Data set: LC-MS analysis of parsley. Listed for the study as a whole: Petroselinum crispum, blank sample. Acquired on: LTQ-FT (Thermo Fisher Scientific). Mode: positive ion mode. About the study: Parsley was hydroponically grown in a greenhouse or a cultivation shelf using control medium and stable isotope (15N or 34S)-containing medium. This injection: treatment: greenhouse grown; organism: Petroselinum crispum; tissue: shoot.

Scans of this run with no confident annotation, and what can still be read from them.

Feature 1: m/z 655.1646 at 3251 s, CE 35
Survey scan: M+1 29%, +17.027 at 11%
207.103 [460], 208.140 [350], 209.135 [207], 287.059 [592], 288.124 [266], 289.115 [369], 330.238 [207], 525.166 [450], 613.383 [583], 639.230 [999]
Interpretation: Tentative composition C32H31O15+. This scan alone may not settle the call. Some main peaks are unassigned, so the spectrum may be mixed.

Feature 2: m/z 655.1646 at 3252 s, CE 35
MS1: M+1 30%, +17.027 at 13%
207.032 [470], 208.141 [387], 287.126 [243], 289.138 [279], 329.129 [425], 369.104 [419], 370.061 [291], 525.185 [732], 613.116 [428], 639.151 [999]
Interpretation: Tentative composition C32H31O15+. This scan alone may not settle the call. Some main peaks are unassigned, so the spectrum may be mixed.

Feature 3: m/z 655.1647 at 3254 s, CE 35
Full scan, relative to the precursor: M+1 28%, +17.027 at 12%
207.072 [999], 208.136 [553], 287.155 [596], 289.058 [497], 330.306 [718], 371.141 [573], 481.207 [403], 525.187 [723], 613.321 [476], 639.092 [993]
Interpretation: Tentative composition C32H31O15+. This scan alone may not settle the call. Some main peaks are unassigned, so the spectrum may be mixed.

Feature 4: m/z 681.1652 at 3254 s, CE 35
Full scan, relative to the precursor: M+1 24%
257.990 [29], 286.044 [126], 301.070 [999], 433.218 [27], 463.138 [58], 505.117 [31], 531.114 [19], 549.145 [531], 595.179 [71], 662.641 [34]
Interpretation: C30H33O18+; most likely C30H32O18 as [M+H]+. No structure assigned. This scan alone may not settle the call.
Peaks: m/z 549.145 C22H29O16+ | m/z 463.138 C26H23O8+ | m/z 301.070 C16H13O6+

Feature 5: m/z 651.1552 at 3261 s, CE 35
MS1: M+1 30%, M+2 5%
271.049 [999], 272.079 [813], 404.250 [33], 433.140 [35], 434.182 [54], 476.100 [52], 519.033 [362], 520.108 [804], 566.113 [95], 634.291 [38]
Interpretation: Composition C29H31O17+; not identified further. This scan alone may not settle the call. Some main peaks are unassigned, so the spectrum may be mixed.

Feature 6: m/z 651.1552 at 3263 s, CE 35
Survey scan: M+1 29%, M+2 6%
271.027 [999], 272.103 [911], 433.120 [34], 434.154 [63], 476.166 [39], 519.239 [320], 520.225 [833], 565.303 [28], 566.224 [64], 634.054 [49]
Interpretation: Composition C29H31O17+; not identified further. This scan alone may not settle the call.

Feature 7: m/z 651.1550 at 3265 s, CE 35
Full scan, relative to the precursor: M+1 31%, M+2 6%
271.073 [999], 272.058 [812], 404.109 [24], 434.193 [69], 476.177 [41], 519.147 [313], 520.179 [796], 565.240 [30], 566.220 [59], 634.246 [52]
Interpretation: Composition C29H31O17+; not identified further. This scan alone may not settle the call. Some main peaks are unassigned, so the spectrum may be mixed.

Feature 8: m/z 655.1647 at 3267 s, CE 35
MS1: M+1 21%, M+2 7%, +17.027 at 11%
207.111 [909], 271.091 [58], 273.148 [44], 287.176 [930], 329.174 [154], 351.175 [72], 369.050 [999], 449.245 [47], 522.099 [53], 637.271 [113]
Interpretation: Tentative composition C32H31O15+. This scan alone may not settle the call. Some main peaks are unassigned, so the spectrum may be mixed.

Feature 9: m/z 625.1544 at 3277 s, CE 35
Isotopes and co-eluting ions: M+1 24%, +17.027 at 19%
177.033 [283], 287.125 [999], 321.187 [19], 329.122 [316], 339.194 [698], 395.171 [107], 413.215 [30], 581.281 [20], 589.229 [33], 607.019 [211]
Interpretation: Tentative composition C31H29O14+. This scan alone may not settle the call.

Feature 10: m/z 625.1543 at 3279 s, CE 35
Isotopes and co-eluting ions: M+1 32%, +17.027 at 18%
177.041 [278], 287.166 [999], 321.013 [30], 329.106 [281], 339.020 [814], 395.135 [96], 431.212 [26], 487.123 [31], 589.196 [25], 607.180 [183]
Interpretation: Tentative composition C31H29O14+. This scan alone may not settle the call.

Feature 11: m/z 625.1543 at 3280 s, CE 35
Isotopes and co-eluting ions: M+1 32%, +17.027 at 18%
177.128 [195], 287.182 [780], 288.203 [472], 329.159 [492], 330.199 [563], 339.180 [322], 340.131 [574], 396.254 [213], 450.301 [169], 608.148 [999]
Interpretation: Tentative composition C31H29O14+. This scan alone may not settle the call.

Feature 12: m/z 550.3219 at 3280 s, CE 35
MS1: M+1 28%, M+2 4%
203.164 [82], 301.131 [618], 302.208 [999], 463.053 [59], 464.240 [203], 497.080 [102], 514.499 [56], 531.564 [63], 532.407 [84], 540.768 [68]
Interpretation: Ranked ion formulas (unconfirmed): C26H48NO11+ (51% of fragment height).

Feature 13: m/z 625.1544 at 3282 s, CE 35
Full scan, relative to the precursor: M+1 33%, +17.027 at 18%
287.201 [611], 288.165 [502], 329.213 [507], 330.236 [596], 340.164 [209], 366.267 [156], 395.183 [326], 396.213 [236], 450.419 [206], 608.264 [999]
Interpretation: Tentative composition C31H29O14+. This scan alone may not settle the call. Some main peaks are unassigned, so the spectrum may be mixed.

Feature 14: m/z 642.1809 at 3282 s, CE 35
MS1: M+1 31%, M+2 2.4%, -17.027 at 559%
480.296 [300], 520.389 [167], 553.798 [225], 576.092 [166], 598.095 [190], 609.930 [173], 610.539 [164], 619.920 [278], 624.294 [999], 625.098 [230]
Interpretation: Tentative composition C31H32NO14+. Another ion of the same compound would help confirm this. Some main peaks are unassigned, so the spectrum may be mixed.

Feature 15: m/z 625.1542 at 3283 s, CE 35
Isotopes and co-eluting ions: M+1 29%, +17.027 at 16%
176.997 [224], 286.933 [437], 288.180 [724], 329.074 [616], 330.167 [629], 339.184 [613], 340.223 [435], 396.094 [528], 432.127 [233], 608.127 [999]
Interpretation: Tentative composition C31H29O14+. This scan alone may not settle the call. Some main peaks are unassigned, so the spectrum may be mixed.

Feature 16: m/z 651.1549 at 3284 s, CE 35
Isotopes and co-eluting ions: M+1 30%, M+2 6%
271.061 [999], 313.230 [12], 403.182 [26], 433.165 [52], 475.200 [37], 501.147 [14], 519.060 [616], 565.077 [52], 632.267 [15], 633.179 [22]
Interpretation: C29H31O17+; most likely C29H30O17 as [M+H]+. No structure assigned. This scan alone may not settle the call.
Peaks: m/z 519.060 C19H19O17+ | m/z 433.165 C26H25O6+ | m/z 271.061 C15H11O5+

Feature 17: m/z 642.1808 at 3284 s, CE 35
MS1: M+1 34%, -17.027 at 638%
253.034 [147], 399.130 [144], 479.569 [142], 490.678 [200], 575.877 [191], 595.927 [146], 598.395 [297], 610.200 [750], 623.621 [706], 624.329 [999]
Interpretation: Tentative composition C31H32NO14+. Another ion of the same compound would help confirm this. Some main peaks are unassigned, so the spectrum may be mixed.

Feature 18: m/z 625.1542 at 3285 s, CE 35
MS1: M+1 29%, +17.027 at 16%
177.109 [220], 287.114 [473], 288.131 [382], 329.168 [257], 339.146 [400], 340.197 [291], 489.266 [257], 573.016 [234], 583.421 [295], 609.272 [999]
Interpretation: Tentative composition C31H29O14+. This scan alone may not settle the call. Some main peaks are unassigned, so the spectrum may be mixed.

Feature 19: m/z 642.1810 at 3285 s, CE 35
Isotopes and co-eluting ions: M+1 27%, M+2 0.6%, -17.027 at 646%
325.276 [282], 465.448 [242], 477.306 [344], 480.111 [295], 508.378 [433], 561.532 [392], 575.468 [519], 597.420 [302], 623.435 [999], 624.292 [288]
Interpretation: Tentative composition C31H32NO14+. Another ion of the same compound would help confirm this. Some main peaks are unassigned, so the spectrum may be mixed.

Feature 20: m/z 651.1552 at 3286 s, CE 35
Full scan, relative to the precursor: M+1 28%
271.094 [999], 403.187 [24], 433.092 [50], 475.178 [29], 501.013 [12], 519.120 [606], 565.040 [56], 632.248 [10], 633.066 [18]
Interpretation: Composition C29H31O17+; not identified further. This scan alone may not settle the call.

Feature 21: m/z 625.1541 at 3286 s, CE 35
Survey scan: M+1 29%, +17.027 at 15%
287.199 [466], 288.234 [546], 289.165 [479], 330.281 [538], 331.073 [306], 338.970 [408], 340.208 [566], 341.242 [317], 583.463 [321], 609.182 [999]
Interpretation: Tentative composition C31H29O14+. This scan alone may not settle the call. Some main peaks are unassigned, so the spectrum may be mixed.

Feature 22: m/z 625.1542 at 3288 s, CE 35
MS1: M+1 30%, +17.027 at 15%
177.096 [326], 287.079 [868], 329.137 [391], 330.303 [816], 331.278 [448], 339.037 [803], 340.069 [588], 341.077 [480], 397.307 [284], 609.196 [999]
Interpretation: Tentative composition C31H29O14+. This scan alone may not settle the call. Some main peaks are unassigned, so the spectrum may be mixed.

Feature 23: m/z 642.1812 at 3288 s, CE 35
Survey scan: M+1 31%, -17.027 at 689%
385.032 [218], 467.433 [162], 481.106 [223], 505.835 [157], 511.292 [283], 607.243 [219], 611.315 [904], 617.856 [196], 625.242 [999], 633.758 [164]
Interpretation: Tentative composition C31H32NO14+. Another ion of the same compound would help confirm this. Some main peaks are unassigned, so the spectrum may be mixed.

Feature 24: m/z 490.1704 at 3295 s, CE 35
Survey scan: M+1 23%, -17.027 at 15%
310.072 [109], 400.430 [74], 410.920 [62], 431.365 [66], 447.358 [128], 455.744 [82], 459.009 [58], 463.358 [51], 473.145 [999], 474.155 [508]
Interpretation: Tentative composition C24H28NO10+. This scan alone may not settle the call.
Peaks: m/z 473.145 C24H25O10+ | m/z 310.072 C17H12NO5+

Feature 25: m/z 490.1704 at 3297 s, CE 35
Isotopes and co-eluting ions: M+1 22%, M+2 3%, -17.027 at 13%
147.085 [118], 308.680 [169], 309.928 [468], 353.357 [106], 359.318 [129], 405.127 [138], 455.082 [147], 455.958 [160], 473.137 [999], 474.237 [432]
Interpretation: Tentative composition C24H28NO10+. This scan alone may not settle the call. Some main peaks are unassigned, so the spectrum may be mixed.

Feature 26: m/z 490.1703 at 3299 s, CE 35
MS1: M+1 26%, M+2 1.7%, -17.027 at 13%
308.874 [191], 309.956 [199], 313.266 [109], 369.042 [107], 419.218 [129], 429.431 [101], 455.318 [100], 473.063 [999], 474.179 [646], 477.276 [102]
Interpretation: Tentative composition C24H28NO10+. This scan alone may not settle the call. Some main peaks are unassigned, so the spectrum may be mixed.

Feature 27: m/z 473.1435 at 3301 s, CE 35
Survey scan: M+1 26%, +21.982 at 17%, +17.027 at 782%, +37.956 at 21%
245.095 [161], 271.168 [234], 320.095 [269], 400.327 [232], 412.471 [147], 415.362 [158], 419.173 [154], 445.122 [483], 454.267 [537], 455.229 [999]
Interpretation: Tentative composition C24H25O10+. Another ion of the same compound would help confirm this. Some main peaks are unassigned, so the spectrum may be mixed.

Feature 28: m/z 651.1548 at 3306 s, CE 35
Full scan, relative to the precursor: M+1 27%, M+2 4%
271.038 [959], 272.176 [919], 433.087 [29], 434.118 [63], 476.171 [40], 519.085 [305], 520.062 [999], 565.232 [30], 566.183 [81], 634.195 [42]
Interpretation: Composition C29H31O17+; not identified further. This scan alone may not settle the call.
Peaks: m/z 520.062 C26H16O12+• | m/z 272.176 C18H24O2+•

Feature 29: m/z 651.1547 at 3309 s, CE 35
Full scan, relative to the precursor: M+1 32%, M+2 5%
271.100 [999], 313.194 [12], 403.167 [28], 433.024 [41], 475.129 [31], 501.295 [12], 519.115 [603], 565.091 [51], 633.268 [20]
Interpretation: Composition C29H31O17+; not identified further. This scan alone may not settle the call. Some main peaks are unassigned, so the spectrum may be mixed.

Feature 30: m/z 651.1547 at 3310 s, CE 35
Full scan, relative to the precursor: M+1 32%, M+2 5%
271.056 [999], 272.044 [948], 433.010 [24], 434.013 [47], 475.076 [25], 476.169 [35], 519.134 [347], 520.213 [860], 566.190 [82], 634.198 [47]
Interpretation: Composition C29H31O17+; not identified further. This scan alone may not settle the call. Some main peaks are unassigned, so the spectrum may be mixed.
